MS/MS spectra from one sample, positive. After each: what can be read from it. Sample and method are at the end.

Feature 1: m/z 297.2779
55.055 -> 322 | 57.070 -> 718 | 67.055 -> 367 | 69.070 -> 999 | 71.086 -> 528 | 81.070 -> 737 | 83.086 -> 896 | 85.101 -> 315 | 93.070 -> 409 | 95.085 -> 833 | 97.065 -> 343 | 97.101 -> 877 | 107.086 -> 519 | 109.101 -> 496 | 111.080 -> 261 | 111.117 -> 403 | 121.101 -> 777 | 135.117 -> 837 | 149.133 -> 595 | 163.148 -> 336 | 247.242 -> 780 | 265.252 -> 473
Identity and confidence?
A weak lead: FA 18:1 methyl ester, C19H36O2, [M+H]+. Estimated probability 0.65. Retention time: 344 s.
Peak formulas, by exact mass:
55.055 C4H7+
57.070 C4H9+
67.055 C5H7+
69.070 C5H9+
71.086 C5H11+
81.070 C6H9+
83.086 C6H11+
85.101 C6H13+
93.070 C7H9+
95.085 C7H11+
97.065 C6H9O+
97.101 C7H13+
107.086 C8H11+
109.101 C8H13+
111.080 C7H11O+
111.117 C8H15+
121.101 C9H13+
135.117 C10H15+
149.133 C11H17+
163.148 C12H19+
247.242 C18H31+ loss of CH6O2
265.252 C18H33O+ loss of CH4O

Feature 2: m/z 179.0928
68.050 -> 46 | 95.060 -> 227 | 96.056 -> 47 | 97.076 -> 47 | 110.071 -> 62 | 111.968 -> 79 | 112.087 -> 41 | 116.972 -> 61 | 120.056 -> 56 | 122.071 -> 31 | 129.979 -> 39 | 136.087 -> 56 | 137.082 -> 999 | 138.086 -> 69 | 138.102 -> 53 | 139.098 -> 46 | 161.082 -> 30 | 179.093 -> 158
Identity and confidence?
C8H11N4O+; most likely C8H10N4O as [M+H]+. No structure assigned. Estimated probability 0.85. Retention time: 344 s.
Peak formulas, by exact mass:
68.050 C4H6N+
95.060 C5H7N2+ loss of C3H4N2O
96.056 C4H6N3+ loss of C4H5NO
97.076 C5H9N2+ loss of C3H2N2O
110.071 C5H8N3+ loss of C3H3NO
112.087 C5H10N3+ loss of C3HNO
120.056 C6H6N3+ loss of C2H5NO
136.087 C7H10N3+ loss of HNCO
137.082 C6H9N4+ loss of C2H2O
179.093 C8H11N4O+ precursor

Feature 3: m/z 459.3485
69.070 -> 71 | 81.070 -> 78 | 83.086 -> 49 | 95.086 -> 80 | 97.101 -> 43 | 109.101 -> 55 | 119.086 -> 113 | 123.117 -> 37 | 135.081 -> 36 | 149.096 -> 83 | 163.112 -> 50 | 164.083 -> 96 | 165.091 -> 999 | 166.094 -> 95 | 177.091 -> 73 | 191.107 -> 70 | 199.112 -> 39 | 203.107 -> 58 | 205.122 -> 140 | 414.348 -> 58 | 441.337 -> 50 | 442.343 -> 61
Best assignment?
C29H47O4+; most likely C29H46O4 as [M+H]+. No structure assigned. Likely class: Prenol lipids. Estimated probability 0.72. Retention time: 350 s.
Peak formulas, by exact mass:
69.070 C5H9+
81.070 C6H9+
83.086 C6H11+
95.086 C7H11+
97.101 C7H13+
109.101 C8H13+
119.086 C9H11+
149.096 C10H13O+
163.112 C11H15O+
165.091 C10H13O2+
177.091 C11H13O2+
191.107 C12H15O2+
203.107 C13H15O2+
205.122 C13H17O2+
441.337 C29H45O3+ loss of H2O
Chance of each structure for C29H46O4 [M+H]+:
CC(=CCCC(C)CCCC(C)CCCC1(C)CCc2c(C)c(O)c(C)c(C)c2O1)C(=O)O (in silico) 0.14
Cc1c(C)c2c(c(C=O)c1O)CCC(C)(C(=O)CCC(C)CCCC(C)CCCC(C)C)O2 0.10
not listed 0.76

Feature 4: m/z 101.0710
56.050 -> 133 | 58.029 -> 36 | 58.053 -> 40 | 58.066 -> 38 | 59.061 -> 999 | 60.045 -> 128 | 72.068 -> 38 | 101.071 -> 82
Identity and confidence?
C4H9N2O+; most likely C4H8N2O as [M+H]+. No structure assigned. Estimated probability 0.81. Retention time: 345 s.
Peak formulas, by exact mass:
56.050 C3H6N+ loss of CH3NO
59.061 C2H7N2+ loss of C2H2O
60.045 C2H6NO+ loss of C2H3N
101.071 C4H9N2O+ precursor

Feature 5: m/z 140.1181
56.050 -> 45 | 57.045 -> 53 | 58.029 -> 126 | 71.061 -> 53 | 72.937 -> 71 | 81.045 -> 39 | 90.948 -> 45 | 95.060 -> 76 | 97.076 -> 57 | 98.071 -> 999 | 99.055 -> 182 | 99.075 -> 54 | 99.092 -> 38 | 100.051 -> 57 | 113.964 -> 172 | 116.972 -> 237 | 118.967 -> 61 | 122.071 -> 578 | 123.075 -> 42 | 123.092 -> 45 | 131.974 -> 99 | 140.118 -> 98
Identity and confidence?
C7H14N3+; most likely C7H13N3 as [M+H]+. No structure assigned. Retention time: 355 s.

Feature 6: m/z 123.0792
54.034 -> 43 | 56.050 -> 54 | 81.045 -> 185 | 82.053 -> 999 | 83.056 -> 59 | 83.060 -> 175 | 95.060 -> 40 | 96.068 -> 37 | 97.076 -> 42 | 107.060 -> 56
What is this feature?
Small ions: 83.060 C4H7N2+, 81.045 C4H5N2+, 56.050 C3H6N+. Retention time: 346 s.

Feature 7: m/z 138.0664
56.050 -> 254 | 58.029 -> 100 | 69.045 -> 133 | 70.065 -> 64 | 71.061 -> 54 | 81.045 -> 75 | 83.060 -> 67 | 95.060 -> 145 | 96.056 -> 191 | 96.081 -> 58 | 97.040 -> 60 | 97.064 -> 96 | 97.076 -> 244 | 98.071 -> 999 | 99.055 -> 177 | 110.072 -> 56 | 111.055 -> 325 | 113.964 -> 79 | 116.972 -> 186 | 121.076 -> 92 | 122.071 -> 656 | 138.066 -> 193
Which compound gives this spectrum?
Tentative composition C6H8N3O+. Estimated probability 0.74. Retention time: 350 s.
Peak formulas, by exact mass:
56.050 C3H6N+ loss of C3H2N2O
58.029 C2H4NO+ loss of C4H4N2
69.045 C3H5N2+ loss of C3H3NO
70.065 C4H8N+ loss of C2N2O
71.061 C3H7N2+ loss of C3HNO
81.045 C4H5N2+ loss of C2H3NO
83.060 C4H7N2+ loss of C2HNO
95.060 C5H7N2+ loss of HNCO
96.056 C4H6N3+ loss of C2H2O
97.040 C4H5N2O+ loss of C2H3N
99.055 C4H7N2O+ loss of C2HN
110.072 C5H8N3+ loss of CO
111.055 C5H7N2O+ loss of HCN
138.066 C6H8N3O+ precursor

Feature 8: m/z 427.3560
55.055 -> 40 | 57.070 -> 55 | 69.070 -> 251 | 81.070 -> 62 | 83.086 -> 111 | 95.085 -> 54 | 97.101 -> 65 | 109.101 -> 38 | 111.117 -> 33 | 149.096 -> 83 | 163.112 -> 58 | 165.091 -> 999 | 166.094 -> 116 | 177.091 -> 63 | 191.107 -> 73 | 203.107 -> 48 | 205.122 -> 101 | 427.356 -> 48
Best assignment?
C29H47O2+; most likely C29H46O2 as [M+H]+. No structure assigned. Likely class: Prenol lipids. Estimated probability 0.84. Retention time: 346 s.
Peak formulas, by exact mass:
55.055 C4H7+
57.070 C4H9+
69.070 C5H9+
81.070 C6H9+
83.086 C6H11+
95.085 C7H11+
97.101 C7H13+
149.096 C10H13O+
163.112 C11H15O+
165.091 C10H13O2+
177.091 C11H13O2+
191.107 C12H15O2+
203.107 C13H15O2+
205.122 C13H17O2+
427.356 C29H47O2+ precursor
Chance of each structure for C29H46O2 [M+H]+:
CC(C)=CCCC(C)=CCCC(C)CCCC1(C)CCc2c(C)c(O)c(C)c(C)c2O1 0.49
not listed 0.51

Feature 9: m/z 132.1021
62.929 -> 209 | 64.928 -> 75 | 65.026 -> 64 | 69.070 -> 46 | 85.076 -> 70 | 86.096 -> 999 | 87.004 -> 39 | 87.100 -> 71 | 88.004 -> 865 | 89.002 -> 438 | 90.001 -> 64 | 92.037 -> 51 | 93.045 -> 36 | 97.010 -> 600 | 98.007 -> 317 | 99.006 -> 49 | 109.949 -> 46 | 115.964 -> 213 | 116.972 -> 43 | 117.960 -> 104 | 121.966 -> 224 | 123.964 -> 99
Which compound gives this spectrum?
[M+H]+ of C6H13NO2; a weak lead is Leucine, CC(C)CC(N)C(=O)O or something close to it. Some main peaks are unassigned, so the spectrum may be mixed. Retention time: 345 s.

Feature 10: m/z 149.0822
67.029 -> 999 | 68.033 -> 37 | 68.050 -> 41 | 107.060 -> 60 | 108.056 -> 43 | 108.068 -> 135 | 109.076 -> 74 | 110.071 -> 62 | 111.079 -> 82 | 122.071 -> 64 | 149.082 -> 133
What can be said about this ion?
C7H9N4+; most likely C7H8N4 as [M+H]+. No structure assigned. Estimated probability 0.80. Retention time: 353 s.
Peak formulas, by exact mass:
67.029 C3H3N2+ loss of C4H6N2
68.050 C4H6N+ loss of C3H3N3
107.060 C6H7N2+ loss of CH2N2
108.056 C5H6N3+ loss of C2H3N
109.076 C6H9N2+ loss of CN2
110.071 C5H8N3+ loss of C2HN
122.071 C6H8N3+ loss of HCN
149.082 C7H9N4+ precursor
Chance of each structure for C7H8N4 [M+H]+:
(2,6-dimethylpyrimidin-4-yl)cyanamide, Cc1cc(NC#N)nc(C)n1 0.22
(4,6-Dimethylpyrimidin-2-yl)cyanamide, Cc1cc(C)nc(NC#N)n1 0.14
5,7-dimethyl-[1,2,4]triazolo[1,5-a]pyrimidine, Cc1cc(C)n2ncnc2n1 0.10
not listed 0.54

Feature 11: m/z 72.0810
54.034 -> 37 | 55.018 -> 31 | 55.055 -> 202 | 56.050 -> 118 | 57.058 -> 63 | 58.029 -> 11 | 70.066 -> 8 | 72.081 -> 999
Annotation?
Ion formula C4H10N+; adduct and structure open. May be an in-source fragment. Estimated probability 0.92. Retention time: 347 s.
Peak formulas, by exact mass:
55.055 C4H7+ loss of NH3
56.050 C3H6N+ loss of CH4
72.081 C4H10N+ precursor

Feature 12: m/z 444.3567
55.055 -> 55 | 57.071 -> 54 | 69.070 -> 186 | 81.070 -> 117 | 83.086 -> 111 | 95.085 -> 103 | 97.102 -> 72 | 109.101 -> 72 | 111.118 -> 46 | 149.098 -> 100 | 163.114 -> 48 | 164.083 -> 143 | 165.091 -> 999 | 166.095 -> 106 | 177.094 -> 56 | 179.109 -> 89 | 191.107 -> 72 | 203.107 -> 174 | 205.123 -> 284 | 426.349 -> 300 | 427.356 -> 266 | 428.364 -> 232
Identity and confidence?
Ion formula C29H47O3+; adduct and structure open. Likely class: Prenol lipids. What was isolated is the M+1 isotope of that ion. Estimated probability 0.97. Retention time: 354 s.

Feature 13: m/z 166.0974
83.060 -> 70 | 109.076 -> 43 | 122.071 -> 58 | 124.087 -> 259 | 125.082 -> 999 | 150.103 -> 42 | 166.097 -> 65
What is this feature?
Tentative composition C8H12N3O+. This ion alone may not settle the call. Estimated probability 0.62. Retention time: 353 s.
Peak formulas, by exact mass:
83.060 C4H7N2+ loss of C4H5NO
109.076 C6H9N2+ loss of C2H3NO
122.071 C6H8N3+ loss of C2H4O
124.087 C6H10N3+ loss of C2H2O
166.097 C8H12N3O+ precursor

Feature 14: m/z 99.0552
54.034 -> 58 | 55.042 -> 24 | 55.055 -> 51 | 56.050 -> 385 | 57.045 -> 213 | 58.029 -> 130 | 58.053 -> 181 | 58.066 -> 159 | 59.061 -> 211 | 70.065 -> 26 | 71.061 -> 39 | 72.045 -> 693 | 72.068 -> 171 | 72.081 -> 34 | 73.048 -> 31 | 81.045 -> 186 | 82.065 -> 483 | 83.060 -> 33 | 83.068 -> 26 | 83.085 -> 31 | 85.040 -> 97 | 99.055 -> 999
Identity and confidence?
C4H7N2O+; most likely C4H6N2O as [M+H]+. No structure assigned. Estimated probability 0.90. Retention time: 351 s.
Peak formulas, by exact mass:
54.034 C3H4N+ loss of CH3NO
56.050 C3H6N+ loss of HNCO
57.045 C2H5N2+ loss of C2H2O
58.029 C2H4NO+ loss of C2H3N
71.061 C3H7N2+ loss of CO
72.045 C3H6NO+ loss of HCN
81.045 C4H5N2+ loss of H2O
85.040 C3H5N2O+ loss of CH2
99.055 C4H7N2O+ precursor

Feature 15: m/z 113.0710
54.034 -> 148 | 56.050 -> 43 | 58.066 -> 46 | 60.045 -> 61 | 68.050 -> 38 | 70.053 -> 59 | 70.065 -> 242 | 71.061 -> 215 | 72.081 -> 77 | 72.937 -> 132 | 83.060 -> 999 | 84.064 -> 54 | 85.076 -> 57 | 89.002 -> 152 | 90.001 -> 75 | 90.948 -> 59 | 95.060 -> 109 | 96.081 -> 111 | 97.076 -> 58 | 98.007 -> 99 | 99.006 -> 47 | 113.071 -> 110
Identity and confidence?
C5H9N2O+; most likely C5H8N2O as [M+H]+. No structure assigned. Estimated probability 0.77. Retention time: 342 s.
Peak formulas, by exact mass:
54.034 C3H4N+ loss of C2H5NO
56.050 C3H6N+ loss of C2H3NO
58.066 C3H8N+ loss of C2HNO
60.045 C2H6NO+ loss of C3H3N
70.065 C4H8N+ loss of HNCO
71.061 C3H7N2+ loss of C2H2O
83.060 C4H7N2+ loss of CH2O
85.076 C4H9N2+ loss of CO
95.060 C5H7N2+ loss of H2O
113.071 C5H9N2O+ precursor

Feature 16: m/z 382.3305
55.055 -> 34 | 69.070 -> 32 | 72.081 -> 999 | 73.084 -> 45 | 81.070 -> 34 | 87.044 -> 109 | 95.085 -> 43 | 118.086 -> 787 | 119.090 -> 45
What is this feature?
A weak lead: FA 18:1 amide of valine, C23H43NO3, [M+H]+. Estimated probability 0.60. Retention time: 346 s.
Peak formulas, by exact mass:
72.081 C4H10N+
87.044 C4H7O2+
95.085 C7H11+
118.086 C5H12NO2+

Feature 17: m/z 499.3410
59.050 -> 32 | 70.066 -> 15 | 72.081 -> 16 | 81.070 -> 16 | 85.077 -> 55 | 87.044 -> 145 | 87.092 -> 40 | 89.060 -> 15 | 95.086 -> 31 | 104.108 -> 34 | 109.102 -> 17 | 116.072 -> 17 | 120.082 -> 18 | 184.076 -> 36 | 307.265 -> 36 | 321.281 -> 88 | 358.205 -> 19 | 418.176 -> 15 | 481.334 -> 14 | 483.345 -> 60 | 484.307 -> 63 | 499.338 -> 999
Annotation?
Small ions: 120.082 C8H10N+, 116.072 C5H10NO2+, 109.102 C8H13+, 104.108 C5H14NO+, 95.086 C7H11+, 89.060 C4H9O2+, 87.092 C4H11N2+, 87.044 C4H7O2+, 85.077 C4H9N2+, 81.070 C6H9+, 72.081 C4H10N+, 70.066 C4H8N+, 59.050 C3H7O+. Retention time: 343 s.

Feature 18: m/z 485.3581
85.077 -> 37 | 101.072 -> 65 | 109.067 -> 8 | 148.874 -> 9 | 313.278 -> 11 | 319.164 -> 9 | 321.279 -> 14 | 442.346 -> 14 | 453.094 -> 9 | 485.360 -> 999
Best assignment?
Tentative composition C31H49O4+. This scan alone may not settle the call. Retention time: 352 s.

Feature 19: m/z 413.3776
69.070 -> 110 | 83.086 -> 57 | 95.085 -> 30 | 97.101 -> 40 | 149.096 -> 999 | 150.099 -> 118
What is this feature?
C29H49O+; most likely C29H48O as [M+H]+. No structure assigned. Estimated probability 0.76. Retention time: 349 s.
Peak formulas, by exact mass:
69.070 C5H9+
83.086 C6H11+
149.096 C10H13O+
Chance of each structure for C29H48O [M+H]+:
CC(C)=CCCC(C)CCCC(C)CCCC1(C)CCc2c(C)cc(C)c(C)c2O1 (in silico) 0.10
not listed 0.90

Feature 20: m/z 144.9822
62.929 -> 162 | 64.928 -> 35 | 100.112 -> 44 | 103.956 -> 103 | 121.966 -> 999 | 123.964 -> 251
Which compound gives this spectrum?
Likely inorganic or metal-containing ion. Estimated probability 0.80. Retention time: 349 s.

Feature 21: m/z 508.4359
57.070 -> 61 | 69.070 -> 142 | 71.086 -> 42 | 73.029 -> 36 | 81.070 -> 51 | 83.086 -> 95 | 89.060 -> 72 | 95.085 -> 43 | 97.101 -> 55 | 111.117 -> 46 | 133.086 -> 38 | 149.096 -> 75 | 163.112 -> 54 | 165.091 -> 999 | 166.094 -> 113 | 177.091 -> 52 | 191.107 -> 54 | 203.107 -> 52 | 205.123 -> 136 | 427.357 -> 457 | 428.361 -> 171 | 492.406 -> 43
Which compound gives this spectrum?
C31H58NO4+; most likely C31H54O4 as [M+NH4]+. No structure assigned. Likely class: Prenol lipids. Estimated probability 0.84. Retention time: 347 s.
Peak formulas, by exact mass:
57.070 C4H9+
69.070 C5H9+
71.086 C5H11+
81.070 C6H9+
83.086 C6H11+
95.085 C7H11+
97.101 C7H13+
111.117 C8H15+
149.096 C10H13O+
163.112 C11H15O+
165.091 C10H13O2+
177.091 C11H13O2+
191.107 C12H15O2+
203.107 C13H15O2+
205.123 C13H17O2+
427.357 C29H47O2+ loss of C2H11NO2
492.406 C30H54NO4+ loss of CH4

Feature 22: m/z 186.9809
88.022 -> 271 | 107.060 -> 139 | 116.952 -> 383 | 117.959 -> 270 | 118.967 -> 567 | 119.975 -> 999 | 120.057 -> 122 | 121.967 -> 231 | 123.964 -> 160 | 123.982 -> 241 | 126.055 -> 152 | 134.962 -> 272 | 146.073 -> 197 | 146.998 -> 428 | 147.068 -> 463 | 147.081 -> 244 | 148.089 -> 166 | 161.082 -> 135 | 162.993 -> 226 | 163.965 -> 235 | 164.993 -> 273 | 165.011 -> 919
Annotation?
Likely inorganic or metal-containing ion. This scan alone may not settle the call. Estimated probability 0.78. Retention time: 353 s.

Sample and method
Sample origin: Mus musculus
Acquired on: Q-Exactive
Preparation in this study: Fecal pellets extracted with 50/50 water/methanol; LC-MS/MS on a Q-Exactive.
Medium: high-fat diet
Genotype: LDLR knockout
Cage: 3
Dose: 8 weeks
Time: collection 6
Setting: On counter
Extract: 50/50 water/methanol
Material: feces
Treatment: room air control
Latitude and longitude as deposited: 32.84 N, 117.26 W
Dataset: Mouse Fecal Metabolites
Tags: Mouse, Fecal, Feces
